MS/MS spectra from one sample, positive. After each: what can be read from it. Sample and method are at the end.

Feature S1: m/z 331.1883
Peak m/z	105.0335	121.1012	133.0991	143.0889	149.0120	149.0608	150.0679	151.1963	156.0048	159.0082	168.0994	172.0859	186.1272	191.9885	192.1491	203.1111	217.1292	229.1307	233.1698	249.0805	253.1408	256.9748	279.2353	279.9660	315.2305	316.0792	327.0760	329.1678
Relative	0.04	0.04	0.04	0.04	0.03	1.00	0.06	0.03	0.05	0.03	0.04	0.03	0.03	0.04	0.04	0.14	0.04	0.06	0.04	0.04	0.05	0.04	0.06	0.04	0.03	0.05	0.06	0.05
assignment	-	-	-	-	-	C9H9O2+	-	-	-	-	-	-	-	-	-	-	-	-	-	-	-	-	-	-	-	-	-	-
Annotation: Ion formula probably C20H27O4+. A better scan would help confirm this. Confidence 0.90. Observed at 253 s.

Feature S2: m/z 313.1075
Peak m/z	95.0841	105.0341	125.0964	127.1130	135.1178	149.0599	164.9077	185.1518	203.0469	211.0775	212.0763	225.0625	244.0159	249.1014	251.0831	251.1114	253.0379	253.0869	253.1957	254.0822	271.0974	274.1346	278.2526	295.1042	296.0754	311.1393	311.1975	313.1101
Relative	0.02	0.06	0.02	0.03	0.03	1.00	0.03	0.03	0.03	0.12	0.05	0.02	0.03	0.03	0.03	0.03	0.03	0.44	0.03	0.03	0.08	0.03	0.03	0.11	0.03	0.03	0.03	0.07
assignment	-	C7H5O+	-	-	-	C9H9O2+	-	-	-	-	-	-	-	-	-	-	-	C16H13O3+	-	-	C16H15O4+	-	-	-	-	-	-	C18H17O5+ (precursor)
Annotation: C18H17O5+; most likely C18H16O5 as [M+H]+. No structure assigned. Confidence 0.83. Observed at 211 s.

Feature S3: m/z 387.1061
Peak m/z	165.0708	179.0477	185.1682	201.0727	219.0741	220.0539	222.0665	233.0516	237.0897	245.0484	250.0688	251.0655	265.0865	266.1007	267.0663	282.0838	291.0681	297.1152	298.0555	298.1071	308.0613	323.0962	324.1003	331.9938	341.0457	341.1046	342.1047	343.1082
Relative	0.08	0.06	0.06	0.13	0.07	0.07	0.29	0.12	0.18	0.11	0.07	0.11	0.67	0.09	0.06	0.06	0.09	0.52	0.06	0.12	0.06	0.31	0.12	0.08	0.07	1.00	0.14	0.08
assignment	C13H9+	-	-	-	-	-	-	-	C16H13O2+	-	-	-	C17H13O3+	-	C16H11O4+	-	-	-	-	-	-	-	-	-	-	C19H17O6+	-	-
Annotation: Ion formula probably C20H19O8+. Confidence 0.57. Observed at 167 s.

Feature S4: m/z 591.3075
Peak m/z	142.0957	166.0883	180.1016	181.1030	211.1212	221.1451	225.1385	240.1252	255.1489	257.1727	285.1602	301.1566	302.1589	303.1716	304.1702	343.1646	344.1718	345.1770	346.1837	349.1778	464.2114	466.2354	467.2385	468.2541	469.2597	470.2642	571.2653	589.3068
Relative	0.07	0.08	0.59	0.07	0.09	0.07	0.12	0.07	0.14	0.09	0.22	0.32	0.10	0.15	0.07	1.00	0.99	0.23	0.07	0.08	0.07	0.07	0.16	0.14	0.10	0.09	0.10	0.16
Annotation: Ion formula probably C33H41N4O6+. What was isolated is the M+2 isotope of that ion. Confidence 0.53. Observed at 258 s.

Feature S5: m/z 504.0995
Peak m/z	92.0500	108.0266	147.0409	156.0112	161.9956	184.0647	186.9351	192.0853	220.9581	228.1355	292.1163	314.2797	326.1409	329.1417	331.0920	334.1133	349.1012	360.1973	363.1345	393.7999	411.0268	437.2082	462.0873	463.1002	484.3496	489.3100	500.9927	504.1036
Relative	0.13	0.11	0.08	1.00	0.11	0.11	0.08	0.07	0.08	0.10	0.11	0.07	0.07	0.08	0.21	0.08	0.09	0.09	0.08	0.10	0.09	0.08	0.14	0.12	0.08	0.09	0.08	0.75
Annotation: Precursor loses C2H2O to 462.0873. Fragments with one fitting formula: 92.0500 C6H6N+. Formula: undetermined. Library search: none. Observed at 251 s.

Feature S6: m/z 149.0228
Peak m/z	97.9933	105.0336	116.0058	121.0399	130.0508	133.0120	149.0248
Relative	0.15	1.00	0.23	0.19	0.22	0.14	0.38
assignment	-	C7H5O+	-	-	-	-	C8H5O3+ (precursor)
Annotation: Ion formula probably C8H5O3+. Confidence 0.68. Observed at 268 s.

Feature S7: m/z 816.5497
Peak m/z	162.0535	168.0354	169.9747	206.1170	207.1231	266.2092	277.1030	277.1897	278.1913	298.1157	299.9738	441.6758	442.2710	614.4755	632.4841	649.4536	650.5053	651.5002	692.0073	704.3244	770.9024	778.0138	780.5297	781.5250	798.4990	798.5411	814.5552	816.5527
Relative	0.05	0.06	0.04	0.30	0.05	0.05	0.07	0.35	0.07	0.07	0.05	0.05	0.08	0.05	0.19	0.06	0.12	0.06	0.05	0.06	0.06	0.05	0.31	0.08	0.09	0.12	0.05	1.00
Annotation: Precursor loses H2O to 798.5411, 2 H2O to 780.5297. Formula: undetermined. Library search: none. Observed at 308 s.

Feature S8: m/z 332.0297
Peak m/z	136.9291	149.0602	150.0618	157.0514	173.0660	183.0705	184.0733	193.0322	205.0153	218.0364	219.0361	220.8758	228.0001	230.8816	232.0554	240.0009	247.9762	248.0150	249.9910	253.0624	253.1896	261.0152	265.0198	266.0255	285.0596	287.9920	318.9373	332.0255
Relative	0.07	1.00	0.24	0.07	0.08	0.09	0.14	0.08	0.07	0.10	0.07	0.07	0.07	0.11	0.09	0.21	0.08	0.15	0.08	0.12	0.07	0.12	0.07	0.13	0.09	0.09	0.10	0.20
assignment	-	-	-	-	-	-	-	-	-	-	C13H9ClF+	-	-	-	C13H8F2NO+	-	-	-	-	-	-	-	-	-	-	-	-	-
Annotation: C14H10ClF3NO3+; most likely C14H9ClF3NO3 as [M+H]+. No structure assigned. A better scan would help confirm this. Confidence 0.77. Observed at 296 s.
Possible structures for C14H9ClF3NO3 [M+H]+ (probability): 0.15 8-hydroxyefavirenz, O=C1Nc2c(O)cc(Cl)cc2C(C#CC2CC2)(C(F)(F)F)O1 | 0.11 O=C1Nc2cc(O)c(Cl)cc2C(C#CC2CC2)(C(F)(F)F)O1 | 0.74 not listed

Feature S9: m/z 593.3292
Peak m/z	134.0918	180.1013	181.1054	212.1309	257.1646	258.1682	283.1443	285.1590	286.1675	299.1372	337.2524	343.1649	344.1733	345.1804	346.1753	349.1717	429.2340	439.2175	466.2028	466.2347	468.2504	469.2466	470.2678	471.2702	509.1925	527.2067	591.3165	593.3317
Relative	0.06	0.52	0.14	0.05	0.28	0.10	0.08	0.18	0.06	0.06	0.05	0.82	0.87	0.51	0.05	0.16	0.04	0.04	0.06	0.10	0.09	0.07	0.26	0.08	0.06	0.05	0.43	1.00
assignment	C4H12N3O2+	C10H14NO2+	-	-	C16H21N2O+	-	C17H19N2O2+	C17H21N2O2+	-	-	C24H33O+	C19H23N2O4+	-	C19H25N2O4+	-	-	C31H29N2+	-	-	-	-	-	-	-	-	-	-	C33H45N4O6+ (precursor)
Annotation: Ion formula probably C33H45N4O6+. A better scan would help confirm this. Confidence 0.63. Observed at 251 s.

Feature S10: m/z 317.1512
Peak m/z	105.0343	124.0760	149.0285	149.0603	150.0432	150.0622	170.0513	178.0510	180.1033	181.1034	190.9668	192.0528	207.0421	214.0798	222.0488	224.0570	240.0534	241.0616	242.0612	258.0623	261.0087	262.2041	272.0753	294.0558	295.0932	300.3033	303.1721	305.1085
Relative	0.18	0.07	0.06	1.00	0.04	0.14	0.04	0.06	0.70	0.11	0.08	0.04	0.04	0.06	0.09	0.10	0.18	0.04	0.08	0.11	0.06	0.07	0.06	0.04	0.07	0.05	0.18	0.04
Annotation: Candidate ion formulas, none certain: C17H21N2O4+ (42% of fragment height). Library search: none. Observed at 280 s.

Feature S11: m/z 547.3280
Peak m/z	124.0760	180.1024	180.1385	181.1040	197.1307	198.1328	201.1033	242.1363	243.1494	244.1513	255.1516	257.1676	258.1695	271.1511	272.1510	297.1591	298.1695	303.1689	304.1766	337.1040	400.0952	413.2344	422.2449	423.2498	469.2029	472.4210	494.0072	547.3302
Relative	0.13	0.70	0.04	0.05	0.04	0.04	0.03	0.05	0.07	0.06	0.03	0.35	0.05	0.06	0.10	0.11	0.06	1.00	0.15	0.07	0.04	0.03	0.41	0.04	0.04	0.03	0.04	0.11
assignment	C7H10NO+	C10H14NO2+	-	-	-	-	-	-	C15H19N2O+	-	-	-	-	-	-	C18H21N2O2+	-	C17H23N2O3+	-	-	-	-	-	-	-	-	-	C32H43N4O4+ (precursor)
Annotation: Ion formula probably C32H43N4O4+. Confidence 0.58. Observed at 274 s.

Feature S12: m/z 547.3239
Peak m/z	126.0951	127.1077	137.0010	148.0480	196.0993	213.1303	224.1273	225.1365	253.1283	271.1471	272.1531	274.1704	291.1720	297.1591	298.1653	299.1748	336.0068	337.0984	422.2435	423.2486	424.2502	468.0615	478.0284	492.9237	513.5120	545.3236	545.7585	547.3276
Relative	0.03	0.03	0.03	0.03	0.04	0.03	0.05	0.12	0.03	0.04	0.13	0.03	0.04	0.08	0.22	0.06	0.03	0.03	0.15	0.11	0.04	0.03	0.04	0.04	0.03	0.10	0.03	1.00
assignment	-	-	-	-	-	-	C12H18NO3+	-	C11H17N4O3+	C21H19+	-	-	C16H23N2O3+	C18H21N2O2+	-	C18H23N2O2+	-	-	C25H32N3O3+	-	-	-	-	-	-	-	-	C32H43N4O4+ (precursor)
Annotation: Ion formula probably C32H43N4O4+. A better scan would help confirm this. Confidence 0.53. Observed at 230 s.

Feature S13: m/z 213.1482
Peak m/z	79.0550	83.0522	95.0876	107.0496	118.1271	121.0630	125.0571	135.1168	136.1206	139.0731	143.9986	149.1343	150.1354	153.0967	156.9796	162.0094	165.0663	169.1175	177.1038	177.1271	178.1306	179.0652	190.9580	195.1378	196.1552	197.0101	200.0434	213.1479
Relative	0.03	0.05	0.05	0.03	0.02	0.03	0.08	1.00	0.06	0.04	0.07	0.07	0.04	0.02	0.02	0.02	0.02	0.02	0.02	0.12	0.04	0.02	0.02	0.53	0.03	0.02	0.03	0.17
assignment	-	-	-	-	-	-	-	C10H15+	-	-	-	-	-	-	-	-	-	-	-	C12H17O+	-	-	-	C12H19O2+	-	-	-	C12H21O3+ (precursor)
Annotation: C12H21O3+; most likely C12H20O3 as [M+H]+. No structure assigned. A better scan would help confirm this. Confidence 0.92. Observed at 147 s.
Possible structures for C12H20O3 [M+H]+ (probability): 0.24 cucurbic acid, CCC=CCC1C(O)CCC1CC(=O)O | 0.76 not listed

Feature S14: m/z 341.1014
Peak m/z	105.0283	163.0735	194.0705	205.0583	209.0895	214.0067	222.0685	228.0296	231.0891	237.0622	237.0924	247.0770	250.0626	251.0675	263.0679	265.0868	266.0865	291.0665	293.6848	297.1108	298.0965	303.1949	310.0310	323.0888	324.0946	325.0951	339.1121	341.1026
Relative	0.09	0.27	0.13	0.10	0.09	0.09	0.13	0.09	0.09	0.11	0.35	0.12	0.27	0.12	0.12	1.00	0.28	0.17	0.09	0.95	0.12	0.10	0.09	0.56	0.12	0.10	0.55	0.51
assignment	-	-	-	-	-	-	-	-	-	-	C16H13O2+	C17H11O2+	-	-	-	C17H13O3+	-	C18H11O4+	-	C18H17O4+	-	-	-	-	-	-	-	C19H17O6+ (precursor)
Annotation: C19H17O6+; most likely C19H16O6 as [M+H]+. No structure assigned. Confidence 0.78. Observed at 167 s.
Possible structures for C19H16O6 [M+H]+ (probability): 0.15 COc1cc2c(cc1OC)C(=Cc1ccc3c(c1)OCO3)C(=O)OC2 | 0.85 not listed

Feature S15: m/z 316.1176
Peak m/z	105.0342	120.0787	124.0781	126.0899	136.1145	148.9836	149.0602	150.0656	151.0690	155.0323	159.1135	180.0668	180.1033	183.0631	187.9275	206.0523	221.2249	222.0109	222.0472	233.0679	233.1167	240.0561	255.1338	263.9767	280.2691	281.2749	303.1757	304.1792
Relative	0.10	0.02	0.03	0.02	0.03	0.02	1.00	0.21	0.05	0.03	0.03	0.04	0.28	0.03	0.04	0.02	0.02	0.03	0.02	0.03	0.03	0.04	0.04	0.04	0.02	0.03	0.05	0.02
assignment	C7H5O+	-	-	-	-	-	C9H9O2+	-	-	-	-	-	C10H14NO2+	-	-	-	-	-	-	-	-	-	-	-	-	-	-	-
Annotation: Ion formula probably C17H18NO5+. Confidence 0.59. Observed at 285 s.

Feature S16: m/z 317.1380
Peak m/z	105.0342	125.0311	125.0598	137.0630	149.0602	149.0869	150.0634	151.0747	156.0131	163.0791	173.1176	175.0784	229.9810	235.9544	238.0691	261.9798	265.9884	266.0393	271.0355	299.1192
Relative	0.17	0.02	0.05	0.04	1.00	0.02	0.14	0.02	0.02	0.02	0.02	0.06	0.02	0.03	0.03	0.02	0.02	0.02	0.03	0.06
assignment	C7H5O+	-	C7H9O2+	-	C9H9O2+	-	-	-	-	-	-	-	-	-	-	-	-	-	-	-
Annotation: C18H21O5+; most likely C18H20O5 as [M+H]+. No structure assigned. A better scan would help confirm this. Confidence 0.75. Observed at 135 s.

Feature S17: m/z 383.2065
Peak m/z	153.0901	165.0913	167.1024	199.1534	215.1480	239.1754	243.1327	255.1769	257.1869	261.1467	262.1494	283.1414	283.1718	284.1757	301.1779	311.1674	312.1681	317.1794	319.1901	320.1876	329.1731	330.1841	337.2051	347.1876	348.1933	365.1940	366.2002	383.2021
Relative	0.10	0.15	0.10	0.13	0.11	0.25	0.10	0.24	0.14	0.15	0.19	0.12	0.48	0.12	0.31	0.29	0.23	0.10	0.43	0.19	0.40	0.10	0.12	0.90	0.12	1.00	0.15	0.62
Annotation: Precursor loses H2O to 365.1940, 3 H2O to 329.1731, CH2O2 + H2O to 319.1901. Formula: undetermined. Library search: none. Observed at 149 s.

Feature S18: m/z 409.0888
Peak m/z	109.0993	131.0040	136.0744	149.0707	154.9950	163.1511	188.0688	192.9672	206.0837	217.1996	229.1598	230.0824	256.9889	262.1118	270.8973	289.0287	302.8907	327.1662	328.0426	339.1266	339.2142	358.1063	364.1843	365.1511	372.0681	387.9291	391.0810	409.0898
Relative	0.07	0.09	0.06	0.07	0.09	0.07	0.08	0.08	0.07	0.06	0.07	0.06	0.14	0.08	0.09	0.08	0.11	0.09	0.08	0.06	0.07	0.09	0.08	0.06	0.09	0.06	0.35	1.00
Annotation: Ion formula probably C20H18NaO8+. This ion alone may not settle the call. Observed at 167 s.

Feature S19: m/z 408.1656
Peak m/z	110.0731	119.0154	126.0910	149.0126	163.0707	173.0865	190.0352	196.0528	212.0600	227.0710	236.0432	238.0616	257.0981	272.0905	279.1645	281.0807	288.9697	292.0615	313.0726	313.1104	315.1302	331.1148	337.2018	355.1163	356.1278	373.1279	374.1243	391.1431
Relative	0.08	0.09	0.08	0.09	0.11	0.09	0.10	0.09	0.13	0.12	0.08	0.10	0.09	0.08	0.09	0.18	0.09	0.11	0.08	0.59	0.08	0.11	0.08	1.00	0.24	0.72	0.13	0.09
assignment	-	-	-	-	-	-	C6H8NO6+	-	-	C14H11O3+	-	-	C19H13O+	C15H14NO4+	-	C17H13O4+	-	C17H10NO4+	C17H13O6+	-	-	-	-	C20H19O6+	-	C20H21O7+	C19H20NO7+	-
Annotation: C20H26NO8+; most likely C20H22O8 as [M+NH4]+. No structure assigned. Confidence 0.88. Observed at 195 s.
Possible structures for C20H22O8 [M+NH4]+ (probability): 0.44 COc1cc(CCC(=O)O)cc(-c2cc(CCC(=O)O)cc(OC)c2O)c1O | 0.07 COc1ccc(-c2c(C(=O)O)cc(OC)c(OC)c2OC)c(CCC(=O)O)c1 | 0.03 COc1cc(CCC(=O)O)ccc1Oc1cc(CCC(=O)O)cc(OC)c1O (in silico) | 0.46 not listed

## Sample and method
Source: Homo sapiens
Instrument: impact
Study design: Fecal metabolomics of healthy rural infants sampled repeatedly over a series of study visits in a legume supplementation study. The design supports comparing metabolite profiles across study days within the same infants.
Clinical group: healthy
Extract: ethanol-water (9:1)
Time: day 24
Material: feces
Method: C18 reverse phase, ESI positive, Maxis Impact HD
Project: Malawi Legume Study
